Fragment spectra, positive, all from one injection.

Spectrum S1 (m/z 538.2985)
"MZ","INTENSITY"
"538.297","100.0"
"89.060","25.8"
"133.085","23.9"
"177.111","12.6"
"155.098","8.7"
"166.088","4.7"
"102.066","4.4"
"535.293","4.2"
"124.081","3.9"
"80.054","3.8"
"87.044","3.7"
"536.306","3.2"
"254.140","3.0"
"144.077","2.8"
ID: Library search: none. Formula: undetermined. By mass alone: 89.060 C4H9O2+, 87.044 C4H7O2+. Possible markers: 89.060 (polyethylene glycol unit). Retention time: 2.6 min.

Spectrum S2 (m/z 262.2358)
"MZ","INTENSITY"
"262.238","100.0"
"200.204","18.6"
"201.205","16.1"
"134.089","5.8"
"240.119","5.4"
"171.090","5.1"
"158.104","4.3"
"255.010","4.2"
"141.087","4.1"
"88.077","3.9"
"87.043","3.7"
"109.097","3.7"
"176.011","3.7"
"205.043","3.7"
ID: Ion formula probably C14H32NO3+. A better scan would help confirm this. Retention time: 2.6 min.

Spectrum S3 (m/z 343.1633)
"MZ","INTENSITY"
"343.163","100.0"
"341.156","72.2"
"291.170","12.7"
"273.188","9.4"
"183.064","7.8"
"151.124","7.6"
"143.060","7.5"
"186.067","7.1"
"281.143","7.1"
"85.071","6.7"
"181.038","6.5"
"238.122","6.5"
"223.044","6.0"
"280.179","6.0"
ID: Ion formula probably C17H24N2NaO4+. This ion alone may not settle the call. Retention time: 2.7 min.

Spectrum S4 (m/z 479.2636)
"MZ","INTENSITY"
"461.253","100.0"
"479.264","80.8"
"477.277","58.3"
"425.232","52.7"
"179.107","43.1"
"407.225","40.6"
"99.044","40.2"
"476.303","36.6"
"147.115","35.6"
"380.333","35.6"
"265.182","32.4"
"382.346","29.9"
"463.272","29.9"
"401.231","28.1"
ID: Ion formula probably C26H39O8+. Retention time: 2.8 min.

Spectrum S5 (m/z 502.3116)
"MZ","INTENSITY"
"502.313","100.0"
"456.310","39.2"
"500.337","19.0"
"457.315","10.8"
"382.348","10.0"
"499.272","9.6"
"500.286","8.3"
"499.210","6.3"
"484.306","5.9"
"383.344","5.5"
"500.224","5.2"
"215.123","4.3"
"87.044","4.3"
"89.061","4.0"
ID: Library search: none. Formula: undetermined. By mass alone: 87.044 C4H7O2+. Retention time: 2.9 min.

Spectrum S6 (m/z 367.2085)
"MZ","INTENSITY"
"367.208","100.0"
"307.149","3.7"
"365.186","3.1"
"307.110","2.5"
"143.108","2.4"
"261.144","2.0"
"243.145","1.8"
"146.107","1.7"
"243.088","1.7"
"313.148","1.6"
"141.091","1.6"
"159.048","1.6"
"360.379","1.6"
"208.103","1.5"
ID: Ion formula C18H32NaO6+; adduct and structure open. This ion alone may not settle the call. Retention time: 2.9 min.

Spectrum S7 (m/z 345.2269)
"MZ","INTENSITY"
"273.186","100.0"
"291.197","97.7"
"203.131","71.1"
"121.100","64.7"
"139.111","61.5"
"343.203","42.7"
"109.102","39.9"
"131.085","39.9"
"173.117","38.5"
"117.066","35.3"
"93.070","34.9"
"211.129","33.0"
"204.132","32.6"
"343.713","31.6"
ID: Ion formula probably C18H33O6+. Much of the strong signal is not assigned to this ion. Retention time: 2.9 min.

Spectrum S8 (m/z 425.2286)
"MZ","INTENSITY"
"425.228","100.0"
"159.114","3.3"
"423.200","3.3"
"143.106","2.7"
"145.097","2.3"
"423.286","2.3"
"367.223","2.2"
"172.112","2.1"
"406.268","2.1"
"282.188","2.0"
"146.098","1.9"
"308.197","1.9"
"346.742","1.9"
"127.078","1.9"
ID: Ion formula C24H34NaO5+; adduct and structure open. This ion alone may not settle the call. Retention time: 3.0 min.

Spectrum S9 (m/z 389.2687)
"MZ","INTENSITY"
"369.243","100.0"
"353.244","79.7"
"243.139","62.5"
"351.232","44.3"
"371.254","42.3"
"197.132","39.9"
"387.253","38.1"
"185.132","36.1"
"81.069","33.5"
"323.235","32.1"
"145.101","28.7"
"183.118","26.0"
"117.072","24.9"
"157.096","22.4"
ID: Ion formula C24H37O4+; adduct and structure open. Retention time: 3.1 min.

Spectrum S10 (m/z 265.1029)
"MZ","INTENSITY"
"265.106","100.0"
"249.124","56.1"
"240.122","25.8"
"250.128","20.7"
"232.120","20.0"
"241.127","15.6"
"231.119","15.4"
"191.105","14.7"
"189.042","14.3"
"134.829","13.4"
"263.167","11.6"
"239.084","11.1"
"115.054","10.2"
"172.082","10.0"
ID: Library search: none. Formula: undetermined. By mass alone: 115.054 C9H7+. Retention time: 3.1 min.

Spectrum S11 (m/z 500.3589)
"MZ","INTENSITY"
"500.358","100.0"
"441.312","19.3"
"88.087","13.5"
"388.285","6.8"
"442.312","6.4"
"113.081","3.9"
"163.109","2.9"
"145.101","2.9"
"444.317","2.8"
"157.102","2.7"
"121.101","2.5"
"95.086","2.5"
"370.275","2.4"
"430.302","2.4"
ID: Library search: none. Candidate ion formulas, none certain: C28H46N5O3+ 0.26. By mass alone: 145.101 C11H13+, 121.101 C9H13+, 113.081 C4H9N4+, 95.086 C7H11+, 88.087 C3H10N3+. Retention time: 3.2 min.

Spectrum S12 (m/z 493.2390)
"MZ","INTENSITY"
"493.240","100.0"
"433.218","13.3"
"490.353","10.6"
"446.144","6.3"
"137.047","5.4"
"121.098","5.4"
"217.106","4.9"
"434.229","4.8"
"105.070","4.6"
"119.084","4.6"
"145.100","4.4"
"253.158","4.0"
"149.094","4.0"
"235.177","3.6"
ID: Ion formula probably C24H38NaO9+. This ion alone may not settle the call. Retention time: 3.5 min.

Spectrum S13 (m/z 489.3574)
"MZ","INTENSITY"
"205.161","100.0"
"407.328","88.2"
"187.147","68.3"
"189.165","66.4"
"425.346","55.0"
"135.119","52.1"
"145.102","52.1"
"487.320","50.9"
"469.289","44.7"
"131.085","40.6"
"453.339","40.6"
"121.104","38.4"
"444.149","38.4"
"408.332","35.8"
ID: Ion formula C30H49O5+; adduct and structure open. Much of the strong signal is not assigned to this ion. Retention time: 3.5 min.

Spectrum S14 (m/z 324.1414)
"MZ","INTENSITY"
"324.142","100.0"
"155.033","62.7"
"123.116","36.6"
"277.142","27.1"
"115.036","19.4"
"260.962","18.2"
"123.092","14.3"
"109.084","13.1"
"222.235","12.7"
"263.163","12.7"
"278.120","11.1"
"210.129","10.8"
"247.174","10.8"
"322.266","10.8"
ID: Ion formula C14H23NNaO6+; adduct and structure open. A better scan would help confirm this. Retention time: 3.7 min.

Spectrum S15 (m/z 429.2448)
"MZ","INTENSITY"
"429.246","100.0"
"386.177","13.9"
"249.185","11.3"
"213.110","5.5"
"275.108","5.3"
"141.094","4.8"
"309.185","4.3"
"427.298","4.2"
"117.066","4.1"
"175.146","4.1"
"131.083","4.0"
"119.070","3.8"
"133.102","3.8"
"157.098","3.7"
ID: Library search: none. Formula: undetermined. By mass alone: 133.102 C10H13+, 119.070 C5H11O3+. Retention time: 4.0 min.

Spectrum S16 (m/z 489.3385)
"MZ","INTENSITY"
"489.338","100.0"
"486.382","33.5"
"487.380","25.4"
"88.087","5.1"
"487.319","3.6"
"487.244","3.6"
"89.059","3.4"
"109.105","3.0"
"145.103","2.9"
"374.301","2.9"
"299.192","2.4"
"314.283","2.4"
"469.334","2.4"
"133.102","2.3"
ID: Ion formula probably C24H50NaO8+. This ion alone may not settle the call. Retention time: 4.0 min.

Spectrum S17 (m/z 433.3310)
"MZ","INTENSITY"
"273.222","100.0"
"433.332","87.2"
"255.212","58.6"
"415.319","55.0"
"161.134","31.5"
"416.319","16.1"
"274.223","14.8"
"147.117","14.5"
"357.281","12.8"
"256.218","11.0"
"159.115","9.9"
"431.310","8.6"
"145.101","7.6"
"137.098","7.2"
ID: C27H45O4+; most likely C27H44O4 as [M+H]+. No structure assigned. A better scan would help confirm this. (p = 0.91). Retention time: 4.7 min.
Annotated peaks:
145.101: C11H13+
147.117: C11H15+
256.218: C19H28+•
273.222: C19H29O+
415.319: C27H43O3+ (loss of H2O)
433.332: C27H45O4+ (precursor)

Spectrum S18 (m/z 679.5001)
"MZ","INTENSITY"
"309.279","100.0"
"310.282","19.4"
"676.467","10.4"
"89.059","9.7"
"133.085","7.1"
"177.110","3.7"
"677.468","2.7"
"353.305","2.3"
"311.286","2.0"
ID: [M+H]+ of C36H70O11; a weak lead is CCCCCCCCC=CCCCCCCCC(=O)OCCOCCOCCOCCOCCOCCOCCOCCOCCO or something close to it. (p = 0.58). Retention time: 5.7 min.
Annotated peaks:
89.059: C4H9O2+
133.085: C6H13O3+
309.279: C20H37O2+

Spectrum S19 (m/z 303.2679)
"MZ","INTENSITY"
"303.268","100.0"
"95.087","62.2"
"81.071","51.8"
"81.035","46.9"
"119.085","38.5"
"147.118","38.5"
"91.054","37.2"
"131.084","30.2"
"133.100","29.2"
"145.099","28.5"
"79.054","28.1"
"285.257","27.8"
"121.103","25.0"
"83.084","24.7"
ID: Ion formula C21H35O+; adduct and structure open. A better scan would help confirm this. Retention time: 5.9 min.

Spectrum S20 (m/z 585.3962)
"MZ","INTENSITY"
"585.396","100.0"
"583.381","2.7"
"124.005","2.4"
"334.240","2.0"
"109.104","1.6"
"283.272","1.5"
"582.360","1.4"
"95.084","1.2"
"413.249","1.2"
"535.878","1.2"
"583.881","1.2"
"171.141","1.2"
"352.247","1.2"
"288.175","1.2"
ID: Ion formula probably C30H58NaO9+. A better scan would help confirm this. Retention time: 6.1 min.

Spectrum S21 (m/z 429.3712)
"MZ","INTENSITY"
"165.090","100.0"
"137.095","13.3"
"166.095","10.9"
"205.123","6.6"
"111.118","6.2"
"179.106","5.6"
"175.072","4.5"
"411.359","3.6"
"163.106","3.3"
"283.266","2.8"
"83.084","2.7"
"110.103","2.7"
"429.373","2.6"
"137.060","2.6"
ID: C29H49O2+; most likely C29H48O2 as [M+H]+. No structure assigned. Likely class: Prenol lipids. (p = 0.80). Retention time: 7.0 min.
Ranked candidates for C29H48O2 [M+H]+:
Cc1c(C)c2c(c(C)c1O)CCC(C)(C=CCC(C)CCCC(C)CCCC(C)C)O2 0.19
Cc1c(C)c2c(c(C)c1O)CCC(C)(CCCC(C)CCCC(C)CCC1CC1C)O2 0.05
C=C(C)C(CCC(C)CCCC(C)C)CCC1(C)CCc2c(C)c(O)c(C)c(C)c2O1 0.04
CCCCCCCCCCCCCC=CCC1(C)CCc2c(C)c(O)c(C)c(C)c2O1 0.03
something else 0.69
Annotated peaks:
137.095: C9H13O+
165.090: C10H13O2+
179.106: C11H15O2+
205.123: C13H17O2+
429.373: C29H49O2+ (precursor)

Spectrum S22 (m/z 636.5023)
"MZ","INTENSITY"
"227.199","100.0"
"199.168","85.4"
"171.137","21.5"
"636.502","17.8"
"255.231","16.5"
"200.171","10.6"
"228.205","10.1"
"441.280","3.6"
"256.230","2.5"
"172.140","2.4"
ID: Likely CCCCCCCCCCCC(=O)OCCOCCOCCOCCOCCOCCOC(=O)CCCCCCCCC or a close isomer (C34H66O9, [M+NH4]+). (p = 0.73). Retention time: 7.2 min.
Ranked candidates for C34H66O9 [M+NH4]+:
CCCCCCCCCCCC(=O)OCCOCCOCCOCCOCCOCCOC(=O)CCCCCCCCC 0.73
something else 0.27
Annotated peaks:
171.137: C10H19O2+
199.168: C12H23O2+
227.199: C14H27O2+
255.231: C16H31O2+
636.502: C34H70NO9+ (precursor)

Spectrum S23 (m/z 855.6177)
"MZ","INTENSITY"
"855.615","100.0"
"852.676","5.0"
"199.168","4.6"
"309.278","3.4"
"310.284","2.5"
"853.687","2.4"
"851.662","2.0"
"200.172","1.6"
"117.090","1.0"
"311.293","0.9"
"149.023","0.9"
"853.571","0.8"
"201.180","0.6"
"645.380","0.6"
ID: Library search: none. Formula: undetermined. Retention time: 7.9 min.

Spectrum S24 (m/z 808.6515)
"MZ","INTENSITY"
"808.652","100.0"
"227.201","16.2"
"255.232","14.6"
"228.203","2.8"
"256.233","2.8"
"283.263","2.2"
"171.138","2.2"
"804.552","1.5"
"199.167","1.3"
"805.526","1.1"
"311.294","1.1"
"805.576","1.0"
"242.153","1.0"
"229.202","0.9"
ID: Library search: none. Formula: undetermined. By mass alone: 171.138 C10H19O2+. Retention time: 7.9 min.

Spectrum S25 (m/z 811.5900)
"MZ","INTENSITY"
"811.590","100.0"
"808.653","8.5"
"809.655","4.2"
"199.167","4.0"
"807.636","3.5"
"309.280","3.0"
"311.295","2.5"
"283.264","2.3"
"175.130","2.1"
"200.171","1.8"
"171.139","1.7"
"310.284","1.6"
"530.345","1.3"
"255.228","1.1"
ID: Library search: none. Formula: undetermined. Retention time: 8.0 min.

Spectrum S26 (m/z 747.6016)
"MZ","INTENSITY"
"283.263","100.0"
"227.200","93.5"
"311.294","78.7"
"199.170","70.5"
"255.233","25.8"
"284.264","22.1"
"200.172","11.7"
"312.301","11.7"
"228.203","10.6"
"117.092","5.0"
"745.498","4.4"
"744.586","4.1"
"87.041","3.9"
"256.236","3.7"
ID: [M+H]+ of C42H82O10; a weak lead is CCCCCCCCCCCCCCCC(=O)OCCOCCOCCOCCOCCOCCOCCOC(=O)CCCCCCCCCCC or something close to it. (p = 0.65). Retention time: 8.6 min.
Annotated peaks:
117.092: C6H13O2+
199.170: C12H23O2+
227.200: C14H27O2+
255.233: C16H31O2+
283.263: C18H35O2+
311.294: C20H39O2+

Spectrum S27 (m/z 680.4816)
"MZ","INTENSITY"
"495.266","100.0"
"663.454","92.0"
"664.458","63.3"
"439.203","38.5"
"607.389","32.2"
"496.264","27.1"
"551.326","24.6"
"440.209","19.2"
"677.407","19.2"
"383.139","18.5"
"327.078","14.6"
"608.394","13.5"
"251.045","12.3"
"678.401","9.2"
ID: [M+NH4]+ of C42H63O4P, probably Tris(2,4-di-tert-butylphenyl)phosphate, CC(C)(C)c1ccc(OP(=O)(Oc2ccc(C(C)(C)C)cc2C(C)(C)C)Oc2ccc(C(C)(C)C)cc2C(C)(C)C)c(C(C)(C)C)c1. Likely class: Organic phosphoric acids and derivatives. (p = 0.80). Retention time: 9.3 min.
Ranked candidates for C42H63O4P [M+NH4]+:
Tris(2,4-di-tert-butylphenyl)phosphate, CC(C)(C)c1ccc(OP(=O)(Oc2ccc(C(C)(C)C)cc2C(C)(C)C)Oc2ccc(C(C)(C)C)cc2C(C)(C)C)c(C(C)(C)C)c1 0.80
something else 0.20
Annotated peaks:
251.045: C12H12O4P+
383.139: C22H24O4P+
439.203: C26H32O4P+
495.266: C30H40O4P+
551.326: C34H48O4P+
607.389: C38H56O4P+ (loss of C4H11N)
663.454: C42H64O4P+ (loss of NH3)
664.458: C42H65O4P+•

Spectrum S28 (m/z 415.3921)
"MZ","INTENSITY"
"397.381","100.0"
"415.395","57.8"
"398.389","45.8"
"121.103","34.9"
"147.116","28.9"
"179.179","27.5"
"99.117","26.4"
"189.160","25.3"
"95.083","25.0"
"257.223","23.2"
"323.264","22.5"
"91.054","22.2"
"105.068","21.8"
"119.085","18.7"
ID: Ion formula probably C29H51O+. Retention time: 9.4 min.

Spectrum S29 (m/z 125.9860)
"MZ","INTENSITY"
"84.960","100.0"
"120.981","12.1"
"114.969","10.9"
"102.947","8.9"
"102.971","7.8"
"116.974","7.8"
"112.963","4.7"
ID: Likely inorganic or metal-containing ion. (p = 0.80). Retention time: 10.8 min.

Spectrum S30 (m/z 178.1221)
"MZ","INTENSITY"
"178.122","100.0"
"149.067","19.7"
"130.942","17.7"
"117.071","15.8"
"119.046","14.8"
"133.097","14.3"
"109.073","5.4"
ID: Ion formula C11H16NO+; adduct and structure open. A better scan would help confirm this. Retention time: 12.3 min.

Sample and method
Sample origin: Homo sapiens
MS platform: maXis
Preparation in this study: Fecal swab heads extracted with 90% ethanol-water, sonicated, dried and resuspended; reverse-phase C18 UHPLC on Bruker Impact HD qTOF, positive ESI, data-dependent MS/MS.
Material: feces (swab extract)
Extract: 90% ethanol-water
Title: AMG Veg 500 09222016
